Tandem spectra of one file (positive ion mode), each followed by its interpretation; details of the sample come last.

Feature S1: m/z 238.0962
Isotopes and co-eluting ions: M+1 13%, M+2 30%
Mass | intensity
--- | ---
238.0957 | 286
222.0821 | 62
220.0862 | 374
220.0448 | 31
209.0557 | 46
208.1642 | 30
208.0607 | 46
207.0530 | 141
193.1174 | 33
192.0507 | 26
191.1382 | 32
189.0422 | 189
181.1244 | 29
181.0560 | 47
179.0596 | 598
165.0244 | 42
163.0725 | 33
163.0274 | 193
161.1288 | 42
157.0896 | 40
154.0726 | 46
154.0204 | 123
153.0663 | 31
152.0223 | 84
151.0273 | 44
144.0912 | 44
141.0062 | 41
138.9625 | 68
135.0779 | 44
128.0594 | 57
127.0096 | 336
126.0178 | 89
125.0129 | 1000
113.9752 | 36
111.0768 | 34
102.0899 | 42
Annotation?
The ion is C13H17ClNO+. This scan alone may not settle the call. Much of the strong signal is not assigned to this ion. tR 358 s. CE 17.

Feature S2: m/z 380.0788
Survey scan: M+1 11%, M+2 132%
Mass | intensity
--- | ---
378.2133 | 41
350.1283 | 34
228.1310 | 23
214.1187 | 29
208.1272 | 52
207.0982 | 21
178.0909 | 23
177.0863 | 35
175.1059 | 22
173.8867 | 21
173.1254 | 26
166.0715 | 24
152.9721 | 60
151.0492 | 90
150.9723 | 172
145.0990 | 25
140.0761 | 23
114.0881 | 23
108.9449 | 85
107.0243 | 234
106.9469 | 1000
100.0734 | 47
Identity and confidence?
Reads as inorganic or metal-containing ion. tR 359 s. CE 28.

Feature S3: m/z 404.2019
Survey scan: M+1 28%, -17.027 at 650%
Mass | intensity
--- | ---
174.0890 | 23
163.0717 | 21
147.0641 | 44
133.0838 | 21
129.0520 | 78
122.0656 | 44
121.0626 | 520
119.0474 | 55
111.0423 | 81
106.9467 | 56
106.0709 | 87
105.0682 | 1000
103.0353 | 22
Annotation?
Likely formula C22H26O6 ([M+NH4]+, ion C22H30NO6+). This scan alone may not settle the call. tR 361 s. CE 30.
Peak formulas, by exact mass: 105.0682 C8H9+; 111.0423 C6H7O2+; 119.0474 C8H7O+; 147.0641 C6H11O4+
Structure candidates for C22H26O6 [M+NH4]+, most likely first: Cc1ccc(C2OC3COC(c4ccc(C)cc4)OC3C(C(O)CO)O2)cc1, p=0.28; Cc1ccc(C2OCC(C3OC(c4ccc(C)cc4)OC3C(O)CO)O2)cc1, p=0.09; Cc1ccc(C2OCC(C(O)C(O)C3COC(c4ccc(C)cc4)O3)O2)cc1, p=0.08; Cc1ccc(COC2OC3COC(c4ccc(C)cc4)OC3C(O)C2O)cc1, p=0.06; CC1(c2ccccc2)OC2COC(C)(c3ccccc3)OC2C(C(O)CO)O1, p=0.04; not listed, p=0.45

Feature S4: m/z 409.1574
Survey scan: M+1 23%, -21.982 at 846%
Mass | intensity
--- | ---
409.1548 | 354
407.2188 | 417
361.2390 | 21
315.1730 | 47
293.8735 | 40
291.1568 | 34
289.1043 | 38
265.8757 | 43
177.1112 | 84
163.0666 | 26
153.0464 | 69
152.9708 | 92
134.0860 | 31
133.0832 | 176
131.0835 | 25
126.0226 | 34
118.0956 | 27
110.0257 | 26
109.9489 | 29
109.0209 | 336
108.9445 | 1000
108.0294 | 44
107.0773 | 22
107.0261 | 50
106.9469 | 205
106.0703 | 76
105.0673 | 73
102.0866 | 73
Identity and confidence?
Tentative composition C22H26NaO6+. Another ion of the same compound would help confirm this. Much of the strong signal is not assigned to this ion. tR 361 s. CE 30.

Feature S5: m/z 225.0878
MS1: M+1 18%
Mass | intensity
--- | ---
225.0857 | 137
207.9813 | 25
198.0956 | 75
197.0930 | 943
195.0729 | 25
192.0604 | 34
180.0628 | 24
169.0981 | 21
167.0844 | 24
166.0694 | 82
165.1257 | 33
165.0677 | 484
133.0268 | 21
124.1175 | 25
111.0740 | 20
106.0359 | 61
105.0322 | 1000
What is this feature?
Neutral losses: CO to 197.0930, C2H4O2 to 165.0677. Tentative formulas, best first: C13H14NaO2+ (score 0.14, explains 61%). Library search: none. tR 364 s. CE 16.

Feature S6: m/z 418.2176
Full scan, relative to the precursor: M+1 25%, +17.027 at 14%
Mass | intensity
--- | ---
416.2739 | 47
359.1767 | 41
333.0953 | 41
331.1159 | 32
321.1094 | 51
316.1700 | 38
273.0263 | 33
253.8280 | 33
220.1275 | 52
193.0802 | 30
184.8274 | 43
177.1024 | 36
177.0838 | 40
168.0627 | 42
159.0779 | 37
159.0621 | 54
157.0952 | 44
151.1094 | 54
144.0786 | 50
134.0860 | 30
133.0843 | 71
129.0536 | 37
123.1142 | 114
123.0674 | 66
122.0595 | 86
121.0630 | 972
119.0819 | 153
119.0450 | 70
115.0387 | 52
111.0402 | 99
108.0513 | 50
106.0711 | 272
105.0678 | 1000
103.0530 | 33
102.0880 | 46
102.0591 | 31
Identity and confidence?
Small ions: 122.0595 C7H8NO+, 115.0387 C5H7O3+. No formula scored well. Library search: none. tR 365 s. CE 31.

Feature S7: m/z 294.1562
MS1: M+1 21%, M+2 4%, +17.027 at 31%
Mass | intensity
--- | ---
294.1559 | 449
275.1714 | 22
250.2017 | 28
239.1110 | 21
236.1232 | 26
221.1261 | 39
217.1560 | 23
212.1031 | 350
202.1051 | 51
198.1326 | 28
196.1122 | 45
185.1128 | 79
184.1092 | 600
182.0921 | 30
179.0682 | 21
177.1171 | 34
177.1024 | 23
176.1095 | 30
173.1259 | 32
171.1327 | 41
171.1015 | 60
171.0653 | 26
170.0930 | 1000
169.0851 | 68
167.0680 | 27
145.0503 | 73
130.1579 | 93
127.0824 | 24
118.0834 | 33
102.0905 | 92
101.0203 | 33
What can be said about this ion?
Tentative composition C18H20N3O+. This scan alone may not settle the call. Much of the strong signal is not assigned to this ion. tR 365 s. CE 21.

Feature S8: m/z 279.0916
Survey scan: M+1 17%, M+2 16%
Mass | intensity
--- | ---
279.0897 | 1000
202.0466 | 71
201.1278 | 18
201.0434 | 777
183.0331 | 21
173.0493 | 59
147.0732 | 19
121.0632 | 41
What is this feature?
Tentative composition C18H16OP+. This scan alone may not settle the call. tR 365 s. CE 20.

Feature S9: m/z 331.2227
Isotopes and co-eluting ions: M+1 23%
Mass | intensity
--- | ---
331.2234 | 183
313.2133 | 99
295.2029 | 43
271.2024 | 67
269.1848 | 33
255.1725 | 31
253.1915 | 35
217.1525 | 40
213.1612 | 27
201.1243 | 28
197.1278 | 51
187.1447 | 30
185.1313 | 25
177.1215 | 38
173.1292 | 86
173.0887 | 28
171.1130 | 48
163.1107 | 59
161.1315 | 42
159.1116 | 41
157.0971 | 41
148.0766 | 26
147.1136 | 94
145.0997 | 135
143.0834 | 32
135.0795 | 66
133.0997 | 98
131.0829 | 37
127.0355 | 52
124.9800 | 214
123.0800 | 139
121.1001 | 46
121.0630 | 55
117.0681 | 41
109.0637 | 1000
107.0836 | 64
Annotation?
[M+H]+ of C21H30O3; best candidate, uncertain: hydroxyprogesterone, CC(=O)C1(O)CCC2C3CCC4=CC(=O)CCC4(C)C3CCC21C. tR 367 s. CE 24.
Peak formulas, by exact mass: 109.0637 C7H9O+; 117.0681 C9H9+; 121.0630 C8H9O+; 121.1001 C9H13+; 123.0800 C8H11O+; 133.0997 C10H13+; 135.0795 C9H11O+; 145.0997 C11H13+; 161.1315 C12H17+; 163.1107 C11H15O+; 271.2024 C19H27O+ loss of C2H4O2; 295.2029 C21H27O+ loss of 2 H2O; 313.2133 C21H29O2+ loss of H2O; 331.2234 precursor
Structure candidates for C21H30O3 [M+H]+, most likely first: hydroxyprogesterone, CC(=O)C1(O)CCC2C3CCC4=CC(=O)CCC4(C)C3CCC21C, p=0.55; 16alpha-hydroxyprogesterone, CC(=O)C1C(O)CC2C3CCC4=CC(=O)CCC4(C)C3CCC21C, p=0.11; CC(=O)C1CCC2(O)C3CCC4=CC(=O)CCC4(C)C3CCC12C, p=0.05; CC(=O)C1(O)CC(C)C2C3CCC4=CC(=O)CCC4C3CCC21C, p=0.05; 15beta-Hydroxyprogesterone, CC(=O)C1CC(O)C2C3CCC4=CC(=O)CCC4(C)C3CCC12C, p=0.03; not listed, p=0.21

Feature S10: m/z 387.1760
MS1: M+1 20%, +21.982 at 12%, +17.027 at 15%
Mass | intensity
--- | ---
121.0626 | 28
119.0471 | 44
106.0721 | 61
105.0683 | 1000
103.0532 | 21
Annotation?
[M+H]+ of C22H26O6; best candidate, uncertain: Cc1ccc(C2OC3COC(c4ccc(C)cc4)OC3C(C(O)CO)O2)cc1. tR 367 s. CE 29.
Peak formulas, by exact mass: 105.0683 C8H9+
Structure candidates for C22H26O6 [M+H]+, most likely first: Cc1ccc(C2OC3COC(c4ccc(C)cc4)OC3C(C(O)CO)O2)cc1, p=0.51; Cc1ccc(C2OCC(C3OC(c4ccc(C)cc4)OC3C(O)CO)O2)cc1, p=0.05; Cc1ccc(C2OCC(C(O)C(O)C3COC(c4ccc(C)cc4)O3)O2)cc1, p=0.04; not listed, p=0.40

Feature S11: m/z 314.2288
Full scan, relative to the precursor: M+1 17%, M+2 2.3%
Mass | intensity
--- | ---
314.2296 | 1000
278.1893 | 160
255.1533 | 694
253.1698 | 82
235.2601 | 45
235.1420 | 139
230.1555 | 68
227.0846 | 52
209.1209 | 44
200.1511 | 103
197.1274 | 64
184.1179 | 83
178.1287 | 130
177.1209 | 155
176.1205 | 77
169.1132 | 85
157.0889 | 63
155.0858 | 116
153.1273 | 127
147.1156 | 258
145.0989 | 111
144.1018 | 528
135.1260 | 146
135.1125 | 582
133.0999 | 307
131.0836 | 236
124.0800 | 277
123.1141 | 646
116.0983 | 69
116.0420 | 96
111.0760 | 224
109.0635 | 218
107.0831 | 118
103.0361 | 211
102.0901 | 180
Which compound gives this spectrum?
The ion is C17H32NO4+. This scan alone may not settle the call. tR 373 s. CE 23.

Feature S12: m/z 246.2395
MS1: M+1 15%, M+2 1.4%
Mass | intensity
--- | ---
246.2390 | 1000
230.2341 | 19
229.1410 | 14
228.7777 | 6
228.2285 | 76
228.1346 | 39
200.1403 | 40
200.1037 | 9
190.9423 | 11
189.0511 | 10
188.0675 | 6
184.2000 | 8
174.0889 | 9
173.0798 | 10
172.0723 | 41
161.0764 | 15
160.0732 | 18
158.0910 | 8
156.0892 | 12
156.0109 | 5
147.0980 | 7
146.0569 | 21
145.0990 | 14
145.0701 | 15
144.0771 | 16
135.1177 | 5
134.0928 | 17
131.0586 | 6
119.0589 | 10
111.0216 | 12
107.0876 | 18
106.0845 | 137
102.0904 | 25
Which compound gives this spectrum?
Neutral losses: H2O to 228.2285. Small ions: 106.0845 C4H12NO2+. No formula scored well. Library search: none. tR 373 s. CE 17.

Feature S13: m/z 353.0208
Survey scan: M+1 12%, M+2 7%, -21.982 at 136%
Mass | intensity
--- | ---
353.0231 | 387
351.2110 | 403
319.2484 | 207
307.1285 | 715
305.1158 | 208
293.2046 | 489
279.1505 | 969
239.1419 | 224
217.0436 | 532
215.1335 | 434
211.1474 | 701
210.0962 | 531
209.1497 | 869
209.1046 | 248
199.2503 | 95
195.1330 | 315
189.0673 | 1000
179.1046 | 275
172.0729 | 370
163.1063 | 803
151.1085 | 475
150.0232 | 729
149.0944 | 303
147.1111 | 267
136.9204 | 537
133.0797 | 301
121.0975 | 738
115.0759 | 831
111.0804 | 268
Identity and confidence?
Small ions: 147.1111 C6H15N2O2+, 111.0804 C7H11O+. No formula scored well. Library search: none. tR 374 s. CE 26.

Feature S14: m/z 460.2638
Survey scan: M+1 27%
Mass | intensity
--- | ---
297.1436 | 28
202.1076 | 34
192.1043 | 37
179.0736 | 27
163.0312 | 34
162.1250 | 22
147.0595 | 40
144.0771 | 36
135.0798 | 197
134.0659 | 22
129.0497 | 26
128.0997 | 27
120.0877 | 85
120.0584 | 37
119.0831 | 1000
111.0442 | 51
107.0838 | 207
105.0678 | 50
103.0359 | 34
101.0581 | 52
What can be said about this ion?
Tentative composition C26H38NO6+. This scan alone may not settle the call. Much of the strong signal is not assigned to this ion. tR 376 s. CE 34.

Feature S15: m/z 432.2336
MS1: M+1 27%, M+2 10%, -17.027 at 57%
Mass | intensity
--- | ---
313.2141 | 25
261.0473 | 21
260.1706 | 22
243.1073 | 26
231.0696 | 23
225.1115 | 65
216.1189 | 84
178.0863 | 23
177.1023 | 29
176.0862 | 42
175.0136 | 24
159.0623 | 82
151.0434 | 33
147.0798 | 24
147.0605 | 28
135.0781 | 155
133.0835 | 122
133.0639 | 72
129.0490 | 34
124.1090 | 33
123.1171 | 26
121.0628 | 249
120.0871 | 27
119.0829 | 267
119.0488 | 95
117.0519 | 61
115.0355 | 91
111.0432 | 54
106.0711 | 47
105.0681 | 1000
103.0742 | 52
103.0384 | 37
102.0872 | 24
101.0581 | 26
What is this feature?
Likely formula C24H30O6 ([M+NH4]+, ion C24H34NO6+). This scan alone may not settle the call. tR 380 s. CE 32.
Peak formulas, by exact mass: 103.0742 C5H11O2+; 105.0681 C8H9+; 111.0432 C6H7O2+; 119.0488 C8H7O+; 133.0639 C9H9O+; 225.1115 C12H17O4+

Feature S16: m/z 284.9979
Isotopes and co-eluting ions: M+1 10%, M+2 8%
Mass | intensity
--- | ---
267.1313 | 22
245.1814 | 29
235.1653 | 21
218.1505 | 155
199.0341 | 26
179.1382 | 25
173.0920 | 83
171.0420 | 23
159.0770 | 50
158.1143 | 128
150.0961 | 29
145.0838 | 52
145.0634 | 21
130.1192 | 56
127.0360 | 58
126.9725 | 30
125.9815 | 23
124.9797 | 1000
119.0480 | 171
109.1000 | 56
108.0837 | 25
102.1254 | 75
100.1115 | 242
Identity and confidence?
Tentative formulas, best first: C10H9N2O4S2+ (score 0.11, explains 28%). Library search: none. tR 380 s. CE 20.

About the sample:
Organism: Homo sapiens
Mass spectrometer: Agilent 6550 QTOF
This injection: method: RPLC positive mode; material: follicular fluid; fertility status: Control; sample source: Follicular fluid
Dataset: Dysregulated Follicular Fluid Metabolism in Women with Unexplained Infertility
